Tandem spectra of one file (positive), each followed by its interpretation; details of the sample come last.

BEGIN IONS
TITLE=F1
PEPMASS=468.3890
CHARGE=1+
85.101 13 C6H13+
89.060 100
107.070 4 C4H11O3+
133.086 57
164.016 22
177.112 18
195.122 4 C8H19O5+
257.248 7 C16H33O2+
283.174 21 C12H27O7+
451.363 20 C24H51O7+
END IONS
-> Likely formula C24H50O7 ([M+NH4]+, ion C24H54NO7+). Likely class: Organooxygen compounds. Estimated probability 0.82. Elutes at 5.8 min.
Candidates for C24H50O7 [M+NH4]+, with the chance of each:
  0.38 Hexaethylene glycol monododecyl ether, CCCCCCCCCCCCOCCOCCOCCOCCOCCOCCO
  0.05 CCCCCCCCCCC(C)OCCOCCOCCOCCOCCOCCO (in silico)
  0.57 none of these

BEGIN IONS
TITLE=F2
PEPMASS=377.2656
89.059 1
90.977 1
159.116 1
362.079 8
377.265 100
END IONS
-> Tentative composition C21H38NaO4+. Elutes at 6.0 min.

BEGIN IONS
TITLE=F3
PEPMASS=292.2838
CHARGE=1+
85.101 22 C6H13+
89.060 62
107.070 100 C4H11O3+
275.258 25 C16H35O3+
END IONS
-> [M+NH4]+ of C16H34O3; a weak lead is 2-(2-dodecoxyethoxy)ethanol, CCCCCCCCCCCCOCCOCCO or something close to it. Estimated probability 0.54. Elutes at 5.8 min.
Candidates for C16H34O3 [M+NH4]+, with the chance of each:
  0.54 2-(2-dodecoxyethoxy)ethanol, CCCCCCCCCCCCOCCOCCO
  0.04 2-[2-(10-methylundecoxy)ethoxy]ethanol, CC(C)CCCCCCCCCOCCOCCO
  0.03 2-[2-(9-methylundecoxy)ethoxy]ethanol, CCC(C)CCCCCCCCOCCOCCO
  0.39 none of these

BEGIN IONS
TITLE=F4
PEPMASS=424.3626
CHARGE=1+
89.060 100
90.977 7
133.086 79
151.096 7 C6H15O4+
177.112 11
195.122 6 C8H19O5+
220.934 5
239.149 92 C10H23O6+
383.130 4
END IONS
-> Likely Laureth-5, CCCCCCCCCCCCOCCOCCOCCOCCOCCO or a close isomer (C22H46O6, [M+NH4]+). Likely class: Organooxygen compounds. Estimated probability 0.78. Elutes at 5.7 min.
Candidates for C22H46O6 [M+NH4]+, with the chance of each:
  0.49 Laureth-5, CCCCCCCCCCCCOCCOCCOCCOCCOCCO
  0.17 CCCCCCCCCCC(C)OCCOCCOCCOCCOCCO
  0.09 CCCCCCCCCC(CC)OCCOCCOCCOCCOCCO
  0.04 CCCCCCCC(CCCC)OCCOCCOCCOCCOCCO
  0.21 none of these

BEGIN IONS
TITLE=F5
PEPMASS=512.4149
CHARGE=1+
85.101 20 C6H13+
89.060 100 C4H9O2+
113.060 40 C6H9O2+
117.091 4 C6H13O2+
133.086 56 C6H13O3+
177.112 19 C8H17O4+
221.138 4 C10H21O5+
226.097 6
256.264 6 C16H34NO+
257.247 7 C16H33O2+
283.263 4
301.271 5
318.209 6
327.200 11 C14H31O8+
495.390 15 C26H55O8+
END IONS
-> [M+NH4]+ of C26H54O8; a weak lead is Dodecylheptaglycol, CCCCCCCCCCCCOCCOCCOCCOCCOCCOCCOCCO or something close to it. Likely class: Organooxygen compounds. Estimated probability 0.69. Elutes at 5.8 min.
Candidates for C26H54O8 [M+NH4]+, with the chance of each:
  0.69 Dodecylheptaglycol, CCCCCCCCCCCCOCCOCCOCCOCCOCCOCCOCCO
  0.31 none of these

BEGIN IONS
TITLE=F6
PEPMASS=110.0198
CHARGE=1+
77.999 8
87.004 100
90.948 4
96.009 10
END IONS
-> Probably not a sample metabolite as such: magnesium adduct ion, MgC2H4N3O+. Estimated probability 0.92. Elutes at 5.9 min.

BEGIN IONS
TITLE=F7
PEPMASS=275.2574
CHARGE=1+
80.948 5
85.101 36 C6H13+
89.060 100
107.070 74 C4H11O3+
END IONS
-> Likely 2-(2-dodecoxyethoxy)ethanol, CCCCCCCCCCCCOCCOCCO or a close isomer (C16H34O3, [M+H]+). Estimated probability 0.76. Elutes at 5.8 min.
Candidates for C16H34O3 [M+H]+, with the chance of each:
  0.76 2-(2-dodecoxyethoxy)ethanol, CCCCCCCCCCCCOCCOCCO
  0.24 none of these

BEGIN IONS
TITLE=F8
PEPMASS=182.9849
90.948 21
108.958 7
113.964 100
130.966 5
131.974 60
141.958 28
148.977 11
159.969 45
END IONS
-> Probably not a sample metabolite as such: iron adduct ion, FeC5H7N2O2+. Estimated probability 0.91. Elutes at 5.7 min.

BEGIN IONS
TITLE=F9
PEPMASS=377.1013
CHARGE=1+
90.977 2
159.116 5
362.078 29 C21H14O6+•
377.102 100 precursor
END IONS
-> Tentative composition C22H17O6+. Estimated probability 0.70. Elutes at 6.0 min.
Candidates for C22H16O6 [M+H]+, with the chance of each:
  0.17 5,7-Dihydroxy-6-methoxy-2-(4-phenoxyphenyl)chromen-4-one, COc1c(O)cc2oc(-c3ccc(Oc4ccccc4)cc3)cc(=O)c2c1O
  0.05 5,7-dihydroxy-6-methoxy-2-(3-phenoxyphenyl)chromen-4-one, COc1c(O)cc2oc(-c3cccc(Oc4ccccc4)c3)cc(=O)c2c1O
  0.03 COc1ccc(-c2cc(=O)c3c(OC)c4ccoc4c(C=CC=O)c3o2)cc1
  0.75 none of these

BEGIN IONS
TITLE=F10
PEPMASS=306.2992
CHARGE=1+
85.101 100 C6H13+
89.060 49
90.977 6
99.117 14 C7H15+
107.070 94 C4H11O3+
113.060 34
113.132 7 C8H17+
152.070 21
153.074 16
171.138 58
264.196 7
265.199 59
289.273 27 C17H37O3+
END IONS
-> Likely formula C17H36O3 ([M+NH4]+, ion C17H40NO3+). Likely class: Organooxygen compounds. Estimated probability 0.88. Elutes at 5.8 min.
Candidates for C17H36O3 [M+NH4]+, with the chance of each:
  0.16 2-(2-tridecoxyethoxy)ethanol, CCCCCCCCCCCCCOCCOCCO
  0.08 2-[2-(11-methyldodecoxy)ethoxy]ethanol, CC(C)CCCCCCCCCCOCCOCCO
  0.03 CCC(C)CCCCCCCCCOCCOCCO (in silico)
  0.73 none of these

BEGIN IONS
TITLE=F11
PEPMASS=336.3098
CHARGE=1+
85.101 20 C6H13+
89.060 100
107.070 7 C4H11O3+
133.086 30
151.096 72 C6H15O4+
319.283 26 C18H39O4+
END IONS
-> Likely Triethylene Glycol Monododecyl Ether, CCCCCCCCCCCCOCCOCCOCCO or a close isomer (C18H38O4, [M+NH4]+). Likely class: Organooxygen compounds. Estimated probability 0.72. Elutes at 5.8 min.
Candidates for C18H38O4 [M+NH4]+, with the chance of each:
  0.72 Triethylene Glycol Monododecyl Ether, CCCCCCCCCCCCOCCOCCOCCO
  0.06 2-[2-[2-(10-methylundecoxy)ethoxy]ethoxy]ethanol, CC(C)CCCCCCCCCOCCOCCOCCO
  0.05 2-[2-[2-(3-methylundecoxy)ethoxy]ethoxy]ethanol, CCCCCCCCC(C)CCOCCOCCOCCO
  0.04 2-[2-[2-(9-methylundecoxy)ethoxy]ethoxy]ethanol, CCC(C)CCCCCCCCOCCOCCOCCO
  0.03 2-[2-[2-(5-methylundecoxy)ethoxy]ethoxy]ethanol, CCCCCCC(C)CCCCOCCOCCOCCO
  0.10 none of these

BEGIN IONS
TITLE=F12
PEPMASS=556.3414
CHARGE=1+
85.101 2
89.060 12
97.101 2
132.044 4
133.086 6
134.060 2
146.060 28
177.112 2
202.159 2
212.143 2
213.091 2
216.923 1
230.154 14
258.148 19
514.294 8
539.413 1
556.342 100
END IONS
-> Neutral losses: C3H6 to 514.294. Small ions: 133.086 C6H13O3+, 97.101 C7H13+, 89.060 C4H9O2+, 85.101 C6H13+. Commonly read as 133.086 (polyethylene glycol unit), 89.060 (polyethylene glycol unit), though other structures fit. Elutes at 5.7 min.

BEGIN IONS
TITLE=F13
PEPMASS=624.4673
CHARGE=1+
81.070 18 C6H9+
83.086 7 C6H11+
89.060 30 C4H9O2+
93.070 5 C7H9+
95.085 18 C7H11+
97.101 6 C7H13+
99.044 7 C5H7O2+
107.085 4 C8H11+
109.101 12 C8H13+
121.101 6 C9H13+
123.117 6 C9H15+
133.086 19 C6H13O3+
133.101 6 C10H13+
135.117 4 C10H15+
147.117 4 C11H15+
177.112 5 C8H17O4+
183.138 26 C11H19O2+
199.133 24 C11H19O3+
245.226 10 C18H29+
263.237 7 C18H31O+
307.262 100 C20H35O2+
325.273 99 C20H37O3+
END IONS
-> Likely formula C32H62O10 ([M+NH4]+, ion C32H66NO10+). Estimated probability 0.90. Elutes at 5.8 min.
Candidates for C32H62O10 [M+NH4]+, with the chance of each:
  0.10 CCCCCCC(O)CC=CCCCCCCCC(=O)OCCOCCOCCOCCOCCOCCOCCO (in silico)
  0.90 none of these

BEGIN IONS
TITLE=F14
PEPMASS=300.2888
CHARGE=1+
81.070 13 C6H9+
83.086 10 C6H11+
85.101 19 C6H13+
95.085 23 C7H11+
97.101 6 C7H13+
109.101 12 C8H13+
123.117 5 C9H15+
239.237 4 C16H31O+
282.279 27 C18H36NO+
283.263 81 C18H35O2+
300.289 100 precursor
END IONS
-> Likely Palmitoylethanolamide, CCCCCCCCCCCCCCCC(=O)NCCO or a close isomer (C18H37NO2, [M+H]+). Likely class: Organonitrogen compounds. Estimated probability 0.76. Elutes at 5.9 min.
Candidates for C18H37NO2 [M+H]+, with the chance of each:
  0.76 Palmitoylethanolamide, CCCCCCCCCCCCCCCC(=O)NCCO
  0.04 2-aminoethyl hexadecanoate, CCCCCCCCCCCCCCCC(=O)OCCN
  0.20 none of these

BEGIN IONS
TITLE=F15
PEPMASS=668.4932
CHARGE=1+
81.070 14 C6H9+
83.086 6 C6H11+
87.044 5 C4H7O2+
89.060 35 C4H9O2+
95.086 14 C7H11+
97.101 4 C7H13+
99.044 5 C5H7O2+
109.101 11 C8H13+
121.101 5 C9H13+
133.086 20 C6H13O3+
133.101 6 C10H13+
177.112 6 C8H17O4+
183.138 23 C11H19O2+
199.133 24 C11H19O3+
245.226 9 C18H29+
263.236 6 C18H31O+
307.263 100 C20H35O2+
325.273 78 C20H37O3+
END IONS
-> Likely formula C34H66O11 ([M+NH4]+, ion C34H70NO11+). Estimated probability 0.81. Elutes at 5.9 min.
Candidates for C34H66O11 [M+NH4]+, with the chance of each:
  0.13 CCCCCCC(O)CC=CCCCCCCCC(=O)OCCOCCOCCOCCOCCOCCOCCOCCO (in silico)
  0.87 none of these

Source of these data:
Organism or sample type: Homo sapiens
Mass spectrometer: Q Exactive
Preparation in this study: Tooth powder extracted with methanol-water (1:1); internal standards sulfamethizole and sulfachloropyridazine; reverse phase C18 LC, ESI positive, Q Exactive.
Clinical group: no disease reported
Material: tooth powder
Method: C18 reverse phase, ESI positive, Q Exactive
Extract: methanol-water (1:1)
Study: phase2 1000 teeth
